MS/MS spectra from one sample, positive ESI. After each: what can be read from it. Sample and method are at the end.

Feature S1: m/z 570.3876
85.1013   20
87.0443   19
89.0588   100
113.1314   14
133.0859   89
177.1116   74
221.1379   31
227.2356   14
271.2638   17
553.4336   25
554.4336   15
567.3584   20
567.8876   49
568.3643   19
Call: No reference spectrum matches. Formula: undetermined. Fragments with one fitting formula: 87.0443 C4H7O2+, 85.1013 C6H13+. Eluted at 6.7 min.

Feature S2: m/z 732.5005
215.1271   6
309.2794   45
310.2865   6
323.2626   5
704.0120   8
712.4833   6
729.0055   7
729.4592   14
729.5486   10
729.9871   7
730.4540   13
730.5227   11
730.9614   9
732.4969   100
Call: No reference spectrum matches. Formula: undetermined. Eluted at 8.3 min.

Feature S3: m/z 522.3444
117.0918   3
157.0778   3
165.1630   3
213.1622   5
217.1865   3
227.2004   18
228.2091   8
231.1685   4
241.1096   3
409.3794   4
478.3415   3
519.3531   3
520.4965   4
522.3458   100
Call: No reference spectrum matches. Formula: undetermined. Fragments with one fitting formula: 165.1630 C12H21+. Eluted at 8.5 min.

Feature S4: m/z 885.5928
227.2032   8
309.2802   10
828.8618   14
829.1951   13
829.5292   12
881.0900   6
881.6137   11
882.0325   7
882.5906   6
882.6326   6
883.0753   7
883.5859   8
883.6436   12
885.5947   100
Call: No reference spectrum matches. Formula: undetermined. Mass differences fit C4H8 to 829.5292. Eluted at 8.6 min.

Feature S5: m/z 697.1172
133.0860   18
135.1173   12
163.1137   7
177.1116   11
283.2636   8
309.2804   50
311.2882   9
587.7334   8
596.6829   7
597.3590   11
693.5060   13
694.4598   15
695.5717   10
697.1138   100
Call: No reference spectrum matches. Formula: undetermined. Eluted at 8.7 min.

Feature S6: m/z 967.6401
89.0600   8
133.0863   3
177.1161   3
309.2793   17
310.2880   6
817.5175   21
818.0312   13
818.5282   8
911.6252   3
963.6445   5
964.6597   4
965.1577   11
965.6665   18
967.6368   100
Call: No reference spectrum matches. Formula: undetermined. Fragments with one fitting formula: 89.0600 C4H9O2+. Eluted at 8.7 min.

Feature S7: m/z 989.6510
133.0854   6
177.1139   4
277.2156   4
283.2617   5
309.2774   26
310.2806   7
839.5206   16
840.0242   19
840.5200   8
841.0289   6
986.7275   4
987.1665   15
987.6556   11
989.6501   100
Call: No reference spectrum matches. Formula: undetermined. Eluted at 8.7 min.

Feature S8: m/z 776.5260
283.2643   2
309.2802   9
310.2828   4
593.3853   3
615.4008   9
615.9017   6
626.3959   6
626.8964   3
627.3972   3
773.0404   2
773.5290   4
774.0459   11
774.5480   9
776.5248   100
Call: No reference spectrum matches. Formula: undetermined. Eluted at 9.0 min.

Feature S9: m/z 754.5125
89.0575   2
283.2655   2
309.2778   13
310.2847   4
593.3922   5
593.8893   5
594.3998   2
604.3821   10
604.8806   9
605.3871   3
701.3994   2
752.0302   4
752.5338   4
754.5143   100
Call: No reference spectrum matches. Formula: undetermined. Eluted at 9.0 min.

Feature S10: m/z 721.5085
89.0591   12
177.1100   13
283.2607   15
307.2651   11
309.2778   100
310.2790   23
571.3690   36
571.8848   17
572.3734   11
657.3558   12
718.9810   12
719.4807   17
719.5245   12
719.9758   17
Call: Peaks explained: 571.3690 C27H55O12+, 309.2778 C20H37O2+. Best ion formula, uncertain: C38H73O12+. Eluted at 9.0 min.

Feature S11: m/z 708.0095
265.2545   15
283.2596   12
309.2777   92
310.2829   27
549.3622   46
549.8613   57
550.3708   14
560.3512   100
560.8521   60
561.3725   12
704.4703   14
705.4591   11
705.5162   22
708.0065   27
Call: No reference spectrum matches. Formula: undetermined. Eluted at 9.1 min.

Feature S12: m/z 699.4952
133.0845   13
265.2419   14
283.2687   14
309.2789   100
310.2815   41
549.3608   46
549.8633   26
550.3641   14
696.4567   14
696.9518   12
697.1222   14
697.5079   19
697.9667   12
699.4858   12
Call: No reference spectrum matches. Formula: undetermined. Eluted at 9.1 min.

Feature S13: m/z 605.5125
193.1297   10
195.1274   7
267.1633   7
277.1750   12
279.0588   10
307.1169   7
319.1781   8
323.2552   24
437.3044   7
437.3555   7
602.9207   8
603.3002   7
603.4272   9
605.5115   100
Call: Best ion formula, uncertain: C36H70NaO5+. This ion alone may not settle the call. Eluted at 9.3 min.

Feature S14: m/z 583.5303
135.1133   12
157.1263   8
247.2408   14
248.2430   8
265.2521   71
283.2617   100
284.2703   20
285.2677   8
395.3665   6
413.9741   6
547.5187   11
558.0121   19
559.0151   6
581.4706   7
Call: Fragment formulas: 283.2617 C18H35O2+, 265.2521 C18H33O+, 247.2408 C18H31+. Ion C36H71O5+, likely [M+H]+ of C36H70O5; structure open. Likely class: Fatty Acyls. Eluted at 9.3 min.

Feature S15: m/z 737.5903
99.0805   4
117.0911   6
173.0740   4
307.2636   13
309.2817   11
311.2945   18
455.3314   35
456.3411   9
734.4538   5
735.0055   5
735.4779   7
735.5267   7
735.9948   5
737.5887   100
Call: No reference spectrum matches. Formula: undetermined. Fragments with one fitting formula: 117.0911 C6H13O2+, 99.0805 C6H11O+. Eluted at 9.3 min.
